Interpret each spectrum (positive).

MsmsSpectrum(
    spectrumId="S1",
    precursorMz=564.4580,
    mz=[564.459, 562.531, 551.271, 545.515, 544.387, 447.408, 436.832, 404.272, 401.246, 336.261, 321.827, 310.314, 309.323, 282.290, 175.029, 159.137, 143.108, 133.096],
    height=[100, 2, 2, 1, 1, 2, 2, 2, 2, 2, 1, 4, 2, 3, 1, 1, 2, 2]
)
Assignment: Ion formula C32H63NNaO5+; adduct and structure open. Another ion of the same compound would help confirm this. Eluted at 544 s.

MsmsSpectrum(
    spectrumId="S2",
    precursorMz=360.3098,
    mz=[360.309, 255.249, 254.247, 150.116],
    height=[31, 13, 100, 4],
    label=["C20H42NO4+ precursor", "", "C16H32NO+", ""]
)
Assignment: Tentative composition C20H42NO4+. Another ion of the same compound would help confirm this. Eluted at 366 s.

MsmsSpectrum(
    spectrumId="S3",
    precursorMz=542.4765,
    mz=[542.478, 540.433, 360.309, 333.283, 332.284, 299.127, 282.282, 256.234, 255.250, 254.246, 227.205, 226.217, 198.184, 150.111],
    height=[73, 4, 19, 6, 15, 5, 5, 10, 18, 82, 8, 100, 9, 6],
    label=["C32H64NO5+ precursor", "", "C20H42NO4+", "", "C18H38NO4+", "", "C18H36NO+", "", "", "C16H32NO+", "", "C14H28NO+", "C12H24NO+", "C6H16NO3+"]
)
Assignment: Likely formula C32H63NO5 ([M+H]+, ion C32H64NO5+). Eluted at 543 s.

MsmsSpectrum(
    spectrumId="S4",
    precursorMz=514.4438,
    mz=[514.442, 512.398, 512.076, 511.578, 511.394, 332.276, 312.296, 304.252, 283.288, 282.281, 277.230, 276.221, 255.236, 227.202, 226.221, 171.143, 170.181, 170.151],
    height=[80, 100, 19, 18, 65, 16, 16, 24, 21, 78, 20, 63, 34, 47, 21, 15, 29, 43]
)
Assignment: Ion formula C30H60NO5+; adduct and structure open. This scan alone may not settle the call. Some main peaks are unassigned, so the spectrum may be mixed. Eluted at 518 s.

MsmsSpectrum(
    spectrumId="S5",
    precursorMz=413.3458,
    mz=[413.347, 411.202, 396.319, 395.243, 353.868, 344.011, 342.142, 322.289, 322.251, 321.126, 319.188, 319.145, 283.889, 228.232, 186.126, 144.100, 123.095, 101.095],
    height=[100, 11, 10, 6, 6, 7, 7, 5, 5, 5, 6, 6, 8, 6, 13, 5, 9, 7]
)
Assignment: Precursor loses NH3 to 396.319. Eluted at 336 s.

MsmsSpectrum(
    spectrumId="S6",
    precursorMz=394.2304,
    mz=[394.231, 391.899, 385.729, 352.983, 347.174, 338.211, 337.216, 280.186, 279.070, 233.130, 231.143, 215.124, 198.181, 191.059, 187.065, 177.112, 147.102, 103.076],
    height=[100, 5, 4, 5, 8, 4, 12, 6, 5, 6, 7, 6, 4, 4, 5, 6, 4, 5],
    label=["C18H33N3NaO5+ precursor", "", "", "", "", "C17H28N3O4+ (CH5NaO lost)", "C18H29N2O4+ (H4NNaO lost)", "", "", "", "", "C9H20NaO4+", "", "", "", "", "C7H15O3+", "C5H11O2+"]
)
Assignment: [M+Na]+ of C18H33N3O5; a weak lead is CCCCCCCCCCCC(=O)NCC(=O)NCC(=O)NCC(=O)O or something close to it. Another ion of the same compound would help confirm this. Eluted at 295 s.

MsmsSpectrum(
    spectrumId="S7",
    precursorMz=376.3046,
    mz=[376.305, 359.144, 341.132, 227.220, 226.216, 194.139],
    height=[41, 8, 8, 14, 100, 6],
    label=["C20H42NO5+ precursor", "", "", "", "C14H28NO+", "C8H20NO4+"]
)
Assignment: Likely formula C20H41NO5 ([M+H]+, ion C20H42NO5+). This scan alone may not settle the call. Eluted at 327 s.

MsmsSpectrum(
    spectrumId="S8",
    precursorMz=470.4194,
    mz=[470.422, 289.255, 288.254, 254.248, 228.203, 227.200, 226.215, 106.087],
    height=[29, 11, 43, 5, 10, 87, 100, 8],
    label=["C28H56NO4+ precursor", "", "C16H34NO3+", "C16H32NO+", "", "C14H27O2+", "C14H28NO+", "C4H12NO2+"]
)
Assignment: Tentative composition C28H56NO4+. Eluted at 519 s.

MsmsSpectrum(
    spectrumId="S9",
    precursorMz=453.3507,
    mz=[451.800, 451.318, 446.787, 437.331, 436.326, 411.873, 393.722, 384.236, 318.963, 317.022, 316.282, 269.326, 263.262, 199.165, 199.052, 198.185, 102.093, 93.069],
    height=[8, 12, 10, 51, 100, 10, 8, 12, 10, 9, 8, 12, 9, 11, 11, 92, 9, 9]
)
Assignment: Formula candidates: C29H45N2O2+ (score 0.34, explains 49%). Precursor loses NH3 to 436.326. Eluted at 287 s.

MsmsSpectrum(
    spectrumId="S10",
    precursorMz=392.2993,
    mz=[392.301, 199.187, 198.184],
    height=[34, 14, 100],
    label=["C20H42NO6+ precursor", "", "C12H24NO+"]
)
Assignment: Likely formula C20H41NO6 ([M+H]+, ion C20H42NO6+). Eluted at 285 s.
Possible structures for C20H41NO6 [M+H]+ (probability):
CCCCCCCCCC(=O)NCCOCCOCCOCCOCCO (in silico): 0.23
not listed: 0.77

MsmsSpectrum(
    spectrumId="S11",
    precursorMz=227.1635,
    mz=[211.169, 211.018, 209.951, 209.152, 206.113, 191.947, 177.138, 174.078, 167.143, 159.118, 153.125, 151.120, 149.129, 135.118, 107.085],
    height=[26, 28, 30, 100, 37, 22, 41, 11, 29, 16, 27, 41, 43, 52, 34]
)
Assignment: Likely formula C13H22O3 ([M+H]+, ion C13H23O3+). Eluted at 311 s.

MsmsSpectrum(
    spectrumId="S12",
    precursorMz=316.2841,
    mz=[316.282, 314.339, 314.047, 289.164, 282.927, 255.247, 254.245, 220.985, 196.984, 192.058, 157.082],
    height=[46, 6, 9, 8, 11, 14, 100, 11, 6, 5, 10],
    label=["C18H38NO3+ precursor", "", "", "", "", "", "C16H32NO+ (C2H6O2 lost)", "", "", "", ""]
)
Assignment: [M+H]+ of C18H37NO3; probably N-[2-(2-hydroxyethoxy)ethyl]tetradecanamide, CCCCCCCCCCCCCC(=O)NCCOCCO or a near isomer. This scan alone may not settle the call. Eluted at 366 s.
Possible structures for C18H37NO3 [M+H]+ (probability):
N-[2-(2-hydroxyethoxy)ethyl]tetradecanamide, CCCCCCCCCCCCCC(=O)NCCOCCO: 0.72
not listed: 0.28

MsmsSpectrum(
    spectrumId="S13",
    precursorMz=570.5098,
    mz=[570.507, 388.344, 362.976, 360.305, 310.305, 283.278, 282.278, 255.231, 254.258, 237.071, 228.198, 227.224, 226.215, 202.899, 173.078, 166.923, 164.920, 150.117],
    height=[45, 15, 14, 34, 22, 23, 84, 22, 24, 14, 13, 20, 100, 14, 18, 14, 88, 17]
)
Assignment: Tentative composition C34H68NO5+. Eluted at 572 s.

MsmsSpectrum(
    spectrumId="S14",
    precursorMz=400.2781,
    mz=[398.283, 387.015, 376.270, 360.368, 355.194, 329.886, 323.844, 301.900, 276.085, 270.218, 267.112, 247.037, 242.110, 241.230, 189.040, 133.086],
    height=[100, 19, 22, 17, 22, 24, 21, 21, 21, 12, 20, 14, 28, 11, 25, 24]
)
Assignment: Tentative composition C20H38N3O5+. This scan alone may not settle the call. Some main peaks are unassigned, so the spectrum may be mixed. Eluted at 334 s.

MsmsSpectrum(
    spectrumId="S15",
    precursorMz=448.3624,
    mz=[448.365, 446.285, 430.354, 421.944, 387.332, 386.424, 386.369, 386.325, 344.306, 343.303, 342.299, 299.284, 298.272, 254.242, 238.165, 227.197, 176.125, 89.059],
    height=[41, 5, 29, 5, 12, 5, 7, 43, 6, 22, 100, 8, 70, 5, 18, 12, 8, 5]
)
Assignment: Formula candidates: C24H50NO6+ (score 0.88, explains 58%). Assuming C24H50NO6+: assigned ions: 430.354 C24H48NO5+, 386.325 C22H44NO4+, 342.299 C20H40NO3+, 298.272 C18H36NO2+, 238.165 C10H24NO5+. Precursor loses H2O to 430.354. Eluted at 359 s.

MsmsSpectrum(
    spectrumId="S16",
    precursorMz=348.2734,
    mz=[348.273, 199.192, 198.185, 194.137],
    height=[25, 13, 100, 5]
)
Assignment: Formula candidates: C18H38NO5+ (score 0.39, explains 48%). Eluted at 284 s.

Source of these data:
Organism or sample type: Homo sapiens
Mass spectrometer: maXis
Preparation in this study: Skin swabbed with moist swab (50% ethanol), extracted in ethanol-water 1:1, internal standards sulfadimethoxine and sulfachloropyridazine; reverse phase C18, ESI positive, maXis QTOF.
Material: facial skin swab
Extract: ethanol-water 1:1
Clinical group: healthy
Method: C18 reverse phase, ESI positive, maXis
Data set: Shiseido skin samples
